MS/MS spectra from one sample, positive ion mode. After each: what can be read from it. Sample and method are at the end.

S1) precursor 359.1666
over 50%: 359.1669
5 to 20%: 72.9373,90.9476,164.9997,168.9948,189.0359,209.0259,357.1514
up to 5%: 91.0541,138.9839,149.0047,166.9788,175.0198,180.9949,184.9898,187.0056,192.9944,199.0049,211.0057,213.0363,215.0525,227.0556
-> Likely iron adduct ion: FeC17H34NOCl+. Retention 8.9 min.

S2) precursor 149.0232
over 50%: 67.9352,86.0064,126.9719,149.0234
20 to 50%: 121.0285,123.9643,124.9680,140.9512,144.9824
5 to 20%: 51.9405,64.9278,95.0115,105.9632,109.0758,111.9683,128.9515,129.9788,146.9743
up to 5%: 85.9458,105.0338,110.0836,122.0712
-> The ion is C8H5O3+. This scan alone may not settle the call. Much of the strong signal is not assigned to this ion. Retention 8.7 min.

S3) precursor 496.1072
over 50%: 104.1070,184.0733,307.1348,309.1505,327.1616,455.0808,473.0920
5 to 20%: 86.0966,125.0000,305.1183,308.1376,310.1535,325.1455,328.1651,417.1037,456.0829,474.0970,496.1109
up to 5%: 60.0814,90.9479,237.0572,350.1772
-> Small ions: 104.1070 C5H14NO+, 86.0966 C5H12N+. Possible markers: 104.1070 (choline). No confident formula. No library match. Retention 8.7 min.

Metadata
Organism: Homo sapiens
Instrument: Q Exactive
Preparation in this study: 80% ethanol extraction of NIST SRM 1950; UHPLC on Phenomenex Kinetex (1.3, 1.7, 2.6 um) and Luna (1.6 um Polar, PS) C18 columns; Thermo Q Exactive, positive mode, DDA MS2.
Method: Kinetex 1.7 um C18
Extract: 80% ethanol
Dose: dilution factor 1
Material: serum (NIST SRM 1950)
Dataset: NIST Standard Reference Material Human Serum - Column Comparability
Tags: GNPS, NIST, Serum, Chromatography
